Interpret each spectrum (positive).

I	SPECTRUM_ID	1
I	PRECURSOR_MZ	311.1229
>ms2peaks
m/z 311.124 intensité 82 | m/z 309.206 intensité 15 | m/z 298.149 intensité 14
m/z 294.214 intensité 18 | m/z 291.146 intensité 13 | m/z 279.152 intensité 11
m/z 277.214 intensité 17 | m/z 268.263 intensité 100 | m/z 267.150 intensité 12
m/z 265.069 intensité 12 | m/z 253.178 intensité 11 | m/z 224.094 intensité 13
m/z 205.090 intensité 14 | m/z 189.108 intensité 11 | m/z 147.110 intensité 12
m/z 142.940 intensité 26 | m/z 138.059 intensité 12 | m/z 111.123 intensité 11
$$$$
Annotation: Best ion formula, uncertain: C14H19N2O6+. The call may need more than this one scan. Much of the strong signal is not assigned to this ion. RT 5.4 min.

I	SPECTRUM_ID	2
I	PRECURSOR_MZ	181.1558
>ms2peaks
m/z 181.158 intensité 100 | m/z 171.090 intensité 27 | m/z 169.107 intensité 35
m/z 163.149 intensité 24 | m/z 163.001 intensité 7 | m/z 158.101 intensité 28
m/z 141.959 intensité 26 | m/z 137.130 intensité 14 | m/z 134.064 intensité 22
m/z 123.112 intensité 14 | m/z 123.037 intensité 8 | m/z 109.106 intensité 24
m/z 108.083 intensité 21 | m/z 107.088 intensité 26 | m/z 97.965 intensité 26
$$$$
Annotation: Best ion formula, uncertain: C12H21O+. A better scan would help confirm this. Much of the strong signal is not assigned to this ion. RT 5.4 min.

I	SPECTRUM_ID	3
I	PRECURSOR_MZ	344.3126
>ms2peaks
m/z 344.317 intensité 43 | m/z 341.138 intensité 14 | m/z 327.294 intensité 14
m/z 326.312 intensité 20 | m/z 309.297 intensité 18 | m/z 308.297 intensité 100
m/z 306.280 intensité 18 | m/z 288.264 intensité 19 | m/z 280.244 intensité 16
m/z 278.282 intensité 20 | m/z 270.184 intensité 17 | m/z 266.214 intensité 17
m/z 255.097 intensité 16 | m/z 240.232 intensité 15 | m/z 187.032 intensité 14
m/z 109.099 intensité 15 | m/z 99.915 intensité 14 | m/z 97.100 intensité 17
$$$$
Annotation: Best ion formula, uncertain: C20H42NO3+. RT 5.4 min.

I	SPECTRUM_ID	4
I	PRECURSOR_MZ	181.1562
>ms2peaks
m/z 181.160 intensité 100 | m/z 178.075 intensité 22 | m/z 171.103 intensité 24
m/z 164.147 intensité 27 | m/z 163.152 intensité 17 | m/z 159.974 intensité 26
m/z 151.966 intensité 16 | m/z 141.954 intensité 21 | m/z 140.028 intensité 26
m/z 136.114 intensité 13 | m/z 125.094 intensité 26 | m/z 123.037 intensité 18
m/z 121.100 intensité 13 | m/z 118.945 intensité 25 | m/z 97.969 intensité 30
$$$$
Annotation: Best ion formula, uncertain: C12H21O+. A better scan would help confirm this. Much of the strong signal is not assigned to this ion. RT 5.4 min.

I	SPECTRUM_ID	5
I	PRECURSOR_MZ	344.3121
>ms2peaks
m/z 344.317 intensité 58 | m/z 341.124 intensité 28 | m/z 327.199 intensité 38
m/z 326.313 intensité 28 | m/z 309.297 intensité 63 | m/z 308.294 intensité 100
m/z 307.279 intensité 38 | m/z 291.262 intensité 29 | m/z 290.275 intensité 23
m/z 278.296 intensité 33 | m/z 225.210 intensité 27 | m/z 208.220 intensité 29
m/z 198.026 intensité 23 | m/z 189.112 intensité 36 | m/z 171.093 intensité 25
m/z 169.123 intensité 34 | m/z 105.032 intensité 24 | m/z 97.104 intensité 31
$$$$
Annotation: Best ion formula, uncertain: C20H42NO3+. A better scan would help confirm this. Much of the strong signal is not assigned to this ion. RT 5.4 min.

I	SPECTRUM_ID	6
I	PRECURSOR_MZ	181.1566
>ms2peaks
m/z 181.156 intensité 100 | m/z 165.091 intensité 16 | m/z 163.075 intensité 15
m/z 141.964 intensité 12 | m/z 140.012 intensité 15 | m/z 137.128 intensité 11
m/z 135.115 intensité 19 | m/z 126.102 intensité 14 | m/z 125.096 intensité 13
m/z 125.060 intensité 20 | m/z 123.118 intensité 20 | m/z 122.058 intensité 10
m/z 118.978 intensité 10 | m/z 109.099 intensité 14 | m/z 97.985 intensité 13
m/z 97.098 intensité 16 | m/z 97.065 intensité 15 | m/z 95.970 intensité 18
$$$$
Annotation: Best ion formula, uncertain: C12H21O+. A better scan would help confirm this. RT 5.4 min.

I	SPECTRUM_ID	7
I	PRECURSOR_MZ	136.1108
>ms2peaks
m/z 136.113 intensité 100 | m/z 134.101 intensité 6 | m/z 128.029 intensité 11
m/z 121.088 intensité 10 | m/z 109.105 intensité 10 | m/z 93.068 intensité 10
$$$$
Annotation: Best ion formula, uncertain: C9H14N+. RT 5.5 min.

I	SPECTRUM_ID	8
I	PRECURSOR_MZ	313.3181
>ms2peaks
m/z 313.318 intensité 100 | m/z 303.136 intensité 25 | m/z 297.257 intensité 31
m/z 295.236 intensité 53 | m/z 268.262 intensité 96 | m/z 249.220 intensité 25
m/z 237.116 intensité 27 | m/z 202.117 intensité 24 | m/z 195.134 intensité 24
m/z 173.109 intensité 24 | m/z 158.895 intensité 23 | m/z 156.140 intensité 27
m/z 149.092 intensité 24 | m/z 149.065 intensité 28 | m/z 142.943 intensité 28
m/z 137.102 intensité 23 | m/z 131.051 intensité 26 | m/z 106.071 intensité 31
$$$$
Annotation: Best ion formula, uncertain: C19H41N2O+. A better scan would help confirm this. Much of the strong signal is not assigned to this ion. RT 5.5 min.

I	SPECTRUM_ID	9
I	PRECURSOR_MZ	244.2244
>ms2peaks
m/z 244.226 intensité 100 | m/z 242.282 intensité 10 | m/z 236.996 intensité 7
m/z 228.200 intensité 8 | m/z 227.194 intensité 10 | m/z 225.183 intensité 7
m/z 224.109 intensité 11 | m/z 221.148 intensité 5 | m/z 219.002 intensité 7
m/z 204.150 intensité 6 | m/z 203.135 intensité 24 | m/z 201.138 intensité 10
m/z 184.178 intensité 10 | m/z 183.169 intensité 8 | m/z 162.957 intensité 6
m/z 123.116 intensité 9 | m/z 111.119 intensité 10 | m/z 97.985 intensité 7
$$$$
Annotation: Best ion formula, uncertain: C14H30NO2+. A better scan would help confirm this. RT 5.5 min.

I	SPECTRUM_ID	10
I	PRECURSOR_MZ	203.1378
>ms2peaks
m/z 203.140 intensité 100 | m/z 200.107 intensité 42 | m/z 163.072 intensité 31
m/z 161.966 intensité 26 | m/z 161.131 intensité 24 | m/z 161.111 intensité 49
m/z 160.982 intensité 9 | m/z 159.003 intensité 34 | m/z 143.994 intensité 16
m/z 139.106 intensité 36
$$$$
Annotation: Best ion formula, uncertain: C12H20NaO+. This ion alone may not settle the call. Much of the strong signal is not assigned to this ion. RT 5.5 min.

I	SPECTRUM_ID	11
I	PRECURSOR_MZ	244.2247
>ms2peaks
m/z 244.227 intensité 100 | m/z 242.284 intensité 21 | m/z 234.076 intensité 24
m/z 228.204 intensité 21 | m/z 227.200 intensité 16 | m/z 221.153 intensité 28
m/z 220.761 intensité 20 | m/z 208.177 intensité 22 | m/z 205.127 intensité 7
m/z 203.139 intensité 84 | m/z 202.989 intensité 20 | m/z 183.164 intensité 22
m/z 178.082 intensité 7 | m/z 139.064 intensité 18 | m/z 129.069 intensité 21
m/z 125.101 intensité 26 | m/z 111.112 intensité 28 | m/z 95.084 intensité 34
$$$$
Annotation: Best ion formula, uncertain: C14H30NO2+. A better scan would help confirm this. Much of the strong signal is not assigned to this ion. RT 5.5 min.

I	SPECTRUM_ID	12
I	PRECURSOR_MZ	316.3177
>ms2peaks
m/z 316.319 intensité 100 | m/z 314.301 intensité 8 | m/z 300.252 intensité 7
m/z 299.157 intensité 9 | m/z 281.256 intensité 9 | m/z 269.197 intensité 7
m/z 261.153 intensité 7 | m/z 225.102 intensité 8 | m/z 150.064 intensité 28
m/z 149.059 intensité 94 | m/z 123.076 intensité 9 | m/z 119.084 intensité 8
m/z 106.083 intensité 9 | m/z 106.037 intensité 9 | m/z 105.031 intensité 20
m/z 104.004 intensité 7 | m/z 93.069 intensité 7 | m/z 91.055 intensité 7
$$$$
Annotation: Best ion formula, uncertain: C19H42NO2+. A better scan would help confirm this. RT 5.6 min.

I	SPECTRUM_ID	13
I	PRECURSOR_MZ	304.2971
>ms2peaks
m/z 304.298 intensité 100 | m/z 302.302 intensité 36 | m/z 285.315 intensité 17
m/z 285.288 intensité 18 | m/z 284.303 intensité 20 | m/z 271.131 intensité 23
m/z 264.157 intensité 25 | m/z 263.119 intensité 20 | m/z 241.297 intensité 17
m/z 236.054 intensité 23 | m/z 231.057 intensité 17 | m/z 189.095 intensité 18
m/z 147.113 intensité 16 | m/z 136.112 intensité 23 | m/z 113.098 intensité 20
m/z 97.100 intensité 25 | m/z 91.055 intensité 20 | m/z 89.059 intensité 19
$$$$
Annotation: Best ion formula, uncertain: C21H38N+. A better scan would help confirm this. Much of the strong signal is not assigned to this ion. RT 5.7 min.

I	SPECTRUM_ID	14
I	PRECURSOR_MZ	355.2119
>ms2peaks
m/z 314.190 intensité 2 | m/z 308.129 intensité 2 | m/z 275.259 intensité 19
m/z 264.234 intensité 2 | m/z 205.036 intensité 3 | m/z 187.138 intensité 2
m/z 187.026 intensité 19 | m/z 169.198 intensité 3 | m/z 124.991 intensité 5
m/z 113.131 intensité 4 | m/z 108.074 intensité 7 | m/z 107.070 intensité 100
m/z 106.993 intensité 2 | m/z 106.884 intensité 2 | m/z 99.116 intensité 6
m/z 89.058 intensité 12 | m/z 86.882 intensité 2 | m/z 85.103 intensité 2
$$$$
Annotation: [M+H]+ of C16H34O6S; probably 2-(2-dodecoxyethoxy)ethyl hydrogen sulfate, CCCCCCCCCCCCOCCOCCOS(=O)(=O)O or a near isomer. Class: Organic sulfuric acids and derivatives. RT 5.7 min.
Annotated peaks: 89.058 C4H9O2+ | 99.116 C7H15+ | 107.070 C4H11O3+ | 113.131 C8H17+ | 124.991 C2H5O4S+ | 187.026 C4H11O6S+ | 275.259 C16H35O3+ loss of SO3
Ranked candidates for C16H34O6S [M+H]+: 2-(2-dodecoxyethoxy)ethyl hydrogen sulfate, CCCCCCCCCCCCOCCOCCOS(=O)(=O)O 0.73 | none of these 0.27

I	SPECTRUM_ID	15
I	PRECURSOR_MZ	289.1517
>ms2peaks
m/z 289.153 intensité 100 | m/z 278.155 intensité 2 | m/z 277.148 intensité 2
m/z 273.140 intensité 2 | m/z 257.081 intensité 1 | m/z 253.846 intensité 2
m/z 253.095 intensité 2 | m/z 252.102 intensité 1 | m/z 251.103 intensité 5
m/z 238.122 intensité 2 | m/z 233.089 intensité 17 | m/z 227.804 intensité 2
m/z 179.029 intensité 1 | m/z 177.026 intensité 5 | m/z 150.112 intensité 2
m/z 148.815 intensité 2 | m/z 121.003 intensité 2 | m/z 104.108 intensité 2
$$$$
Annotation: Tentatively Triisobutyl phosphate, CC(C)COP(=O)(OCC(C)C)OCC(C)C or a related isomer (C12H27O4P, [M+Na]+). RT 5.8 min.
Annotated peaks: 233.089 C8H19NaO4P+ loss of C4H8 | 289.153 C12H27NaO4P+ precursor
Ranked candidates for C12H27O4P [M+Na]+: Triisobutyl phosphate, CC(C)COP(=O)(OCC(C)C)OCC(C)C 0.43 | none of these 0.57

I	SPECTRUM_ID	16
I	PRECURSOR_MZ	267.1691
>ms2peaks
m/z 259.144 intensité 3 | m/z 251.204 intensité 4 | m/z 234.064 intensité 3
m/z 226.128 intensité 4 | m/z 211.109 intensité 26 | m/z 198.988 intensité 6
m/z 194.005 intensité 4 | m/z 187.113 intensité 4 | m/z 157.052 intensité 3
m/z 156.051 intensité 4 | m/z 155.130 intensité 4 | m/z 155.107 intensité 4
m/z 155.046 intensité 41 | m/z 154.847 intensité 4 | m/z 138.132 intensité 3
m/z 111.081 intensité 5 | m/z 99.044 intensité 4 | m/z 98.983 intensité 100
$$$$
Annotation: [M+H]+ of C12H27O4P, probably Tributyl phosphate, CCCCOP(=O)(OCCCC)OCCCC. RT 5.8 min.
Annotated peaks: 98.983 H4O4P+ | 111.081 C7H11O+ | 155.046 C4H12O4P+ | 211.109 C8H20O4P+ (*OP(=O)(OCCCC)OCCCC)
Ranked candidates for C12H27O4P [M+H]+: Tributyl phosphate, CCCCOP(=O)(OCCCC)OCCCC 0.88 | none of these 0.12

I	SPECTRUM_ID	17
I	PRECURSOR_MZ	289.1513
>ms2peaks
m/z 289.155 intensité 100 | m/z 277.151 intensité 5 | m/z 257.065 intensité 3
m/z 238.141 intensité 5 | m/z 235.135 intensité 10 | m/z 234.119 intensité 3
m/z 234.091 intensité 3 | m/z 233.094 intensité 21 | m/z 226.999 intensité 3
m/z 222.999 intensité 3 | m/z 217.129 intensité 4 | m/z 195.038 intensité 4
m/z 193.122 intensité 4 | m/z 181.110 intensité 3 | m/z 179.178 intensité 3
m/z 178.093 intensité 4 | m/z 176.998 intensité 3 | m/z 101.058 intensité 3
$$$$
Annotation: Best ion formula, uncertain: C12H27NaO4P+. A better scan would help confirm this. RT 5.9 min.

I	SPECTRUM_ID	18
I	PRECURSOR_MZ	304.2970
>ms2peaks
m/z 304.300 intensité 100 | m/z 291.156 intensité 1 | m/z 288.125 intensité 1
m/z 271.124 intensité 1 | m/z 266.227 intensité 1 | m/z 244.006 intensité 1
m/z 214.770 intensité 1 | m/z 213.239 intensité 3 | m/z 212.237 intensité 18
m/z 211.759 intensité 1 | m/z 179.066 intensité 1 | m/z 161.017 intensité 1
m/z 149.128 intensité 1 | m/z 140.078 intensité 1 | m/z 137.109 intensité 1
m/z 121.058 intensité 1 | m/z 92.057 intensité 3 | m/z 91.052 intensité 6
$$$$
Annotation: Best ion formula, uncertain: C21H38N+. A better scan would help confirm this. RT 5.9 min.
Annotated peaks: 212.237 C14H30N+ loss of C7H8 | 304.300 C21H38N+ precursor

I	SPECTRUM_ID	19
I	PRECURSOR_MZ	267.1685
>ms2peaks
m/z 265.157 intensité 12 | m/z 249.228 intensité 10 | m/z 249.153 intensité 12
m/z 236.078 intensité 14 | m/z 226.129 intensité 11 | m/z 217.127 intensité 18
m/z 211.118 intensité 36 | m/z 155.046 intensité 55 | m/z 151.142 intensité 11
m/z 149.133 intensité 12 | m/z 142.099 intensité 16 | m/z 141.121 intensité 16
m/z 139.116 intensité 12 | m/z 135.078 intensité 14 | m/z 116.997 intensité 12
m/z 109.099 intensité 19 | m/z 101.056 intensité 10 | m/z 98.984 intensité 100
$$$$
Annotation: Composition C12H28O4P+; not identified further. A better scan would help confirm this. RT 5.9 min.

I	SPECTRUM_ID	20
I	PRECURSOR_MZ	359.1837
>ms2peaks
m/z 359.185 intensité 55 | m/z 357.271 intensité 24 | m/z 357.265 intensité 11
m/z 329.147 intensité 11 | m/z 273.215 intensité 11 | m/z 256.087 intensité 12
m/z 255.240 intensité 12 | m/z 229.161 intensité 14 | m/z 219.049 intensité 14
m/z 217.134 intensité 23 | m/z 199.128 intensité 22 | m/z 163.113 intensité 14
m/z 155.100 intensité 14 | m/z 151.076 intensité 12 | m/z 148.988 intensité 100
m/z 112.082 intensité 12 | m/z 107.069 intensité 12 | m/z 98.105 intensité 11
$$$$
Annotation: Best ion formula, uncertain: C16H32NaO5S+. This ion alone may not settle the call. RT 5.9 min.

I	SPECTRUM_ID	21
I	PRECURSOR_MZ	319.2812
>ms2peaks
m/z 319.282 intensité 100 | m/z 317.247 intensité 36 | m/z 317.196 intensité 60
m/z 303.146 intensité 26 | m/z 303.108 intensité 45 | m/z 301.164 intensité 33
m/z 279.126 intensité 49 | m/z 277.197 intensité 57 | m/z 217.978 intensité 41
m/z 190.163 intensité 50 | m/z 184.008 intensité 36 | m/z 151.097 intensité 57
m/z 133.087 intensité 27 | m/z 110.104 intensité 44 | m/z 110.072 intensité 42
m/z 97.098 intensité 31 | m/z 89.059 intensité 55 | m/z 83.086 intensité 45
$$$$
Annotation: Best ion formula, uncertain: C18H39O4+. A better scan would help confirm this. Much of the strong signal is not assigned to this ion. RT 5.9 min.

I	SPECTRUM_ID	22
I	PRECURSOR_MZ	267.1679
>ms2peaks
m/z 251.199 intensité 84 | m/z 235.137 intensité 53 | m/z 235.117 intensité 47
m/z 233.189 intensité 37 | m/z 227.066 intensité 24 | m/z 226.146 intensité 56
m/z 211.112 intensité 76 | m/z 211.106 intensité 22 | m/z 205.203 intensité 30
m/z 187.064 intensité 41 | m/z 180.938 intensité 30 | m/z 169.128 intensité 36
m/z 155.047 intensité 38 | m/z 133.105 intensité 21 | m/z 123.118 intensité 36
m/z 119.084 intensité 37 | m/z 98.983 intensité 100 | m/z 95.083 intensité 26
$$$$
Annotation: Composition C12H28O4P+; not identified further. A better scan would help confirm this. Much of the strong signal is not assigned to this ion. RT 5.9 min.

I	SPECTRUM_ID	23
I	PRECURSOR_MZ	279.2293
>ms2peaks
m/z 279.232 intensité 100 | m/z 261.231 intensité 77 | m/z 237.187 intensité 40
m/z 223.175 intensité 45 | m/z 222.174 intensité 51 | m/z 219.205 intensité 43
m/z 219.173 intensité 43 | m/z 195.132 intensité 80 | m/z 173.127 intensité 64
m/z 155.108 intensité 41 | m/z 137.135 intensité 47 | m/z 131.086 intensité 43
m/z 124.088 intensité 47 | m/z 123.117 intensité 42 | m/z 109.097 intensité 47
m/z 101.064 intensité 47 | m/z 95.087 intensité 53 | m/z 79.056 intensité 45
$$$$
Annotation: Best ion formula, uncertain: C18H31O2+. A better scan would help confirm this. Much of the strong signal is not assigned to this ion. RT 6.0 min.

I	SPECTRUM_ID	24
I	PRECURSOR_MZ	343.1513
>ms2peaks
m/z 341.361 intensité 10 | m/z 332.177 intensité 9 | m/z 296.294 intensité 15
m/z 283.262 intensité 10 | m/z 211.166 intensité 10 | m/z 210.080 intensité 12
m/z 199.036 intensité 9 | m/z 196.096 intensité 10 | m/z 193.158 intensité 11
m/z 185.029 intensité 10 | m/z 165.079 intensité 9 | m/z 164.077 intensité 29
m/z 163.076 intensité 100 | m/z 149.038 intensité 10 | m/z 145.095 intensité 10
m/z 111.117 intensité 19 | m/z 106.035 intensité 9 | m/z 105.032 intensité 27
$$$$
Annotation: [M+H]+ of C20H22O5; probably Di(propylene glycol) dibenzoate, CC(COCC(C)OC(=O)c1ccccc1)OC(=O)c1ccccc1 or a near isomer. RT 6.1 min.
Annotated peaks: 105.032 C7H5O+ | 111.117 C8H15+ | 163.076 C10H11O2+
Ranked candidates for C20H22O5 [M+H]+: Di(propylene glycol) dibenzoate, CC(COCC(C)OC(=O)c1ccccc1)OC(=O)c1ccccc1 0.43 | 3-(3-benzoyloxypropoxy)propyl benzoate, O=C(OCCCOCCCOC(=O)c1ccccc1)c1ccccc1 0.05 | 2-(2-benzoyloxypropoxy)propyl benzoate, CC(COC(=O)c1ccccc1)OCC(C)OC(=O)c1ccccc1 0.05 | none of these 0.47

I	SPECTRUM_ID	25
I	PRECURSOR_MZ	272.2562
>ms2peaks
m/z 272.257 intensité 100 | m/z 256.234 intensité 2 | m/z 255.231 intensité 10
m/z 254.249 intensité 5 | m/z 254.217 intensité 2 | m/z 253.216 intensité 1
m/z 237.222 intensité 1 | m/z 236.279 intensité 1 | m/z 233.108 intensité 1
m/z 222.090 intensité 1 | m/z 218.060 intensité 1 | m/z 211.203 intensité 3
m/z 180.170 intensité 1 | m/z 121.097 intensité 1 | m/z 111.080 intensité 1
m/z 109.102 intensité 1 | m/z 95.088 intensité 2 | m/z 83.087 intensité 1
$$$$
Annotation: Tentatively Myristoyl Ethanolamide, CCCCCCCCCCCCCC(=O)NCCO or a related isomer (C16H33NO2, [M+H]+). RT 6.1 min.
Annotated peaks: 83.087 C6H11+ | 109.102 C8H13+ | 111.080 C7H11O+ | 237.222 C16H29O+ loss of H2O + NH3 | 254.249 C16H32NO+ loss of H2O | 255.231 C16H31O2+ loss of NH3 | 272.257 C16H34NO2+ precursor
Ranked candidates for C16H33NO2 [M+H]+: Myristoyl Ethanolamide, CCCCCCCCCCCCCC(=O)NCCO 0.24 | none of these 0.76

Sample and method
Sample origin: Homo sapiens
Mass spectrometer: maXis
Time: 4 months after first collection (Time2)
Extract: ethanol-water (1:1)
Method: maXis Impact, ESI positive
Material: hand skin swab
Project: Trace detection 10 volunteers 4 months later Time2
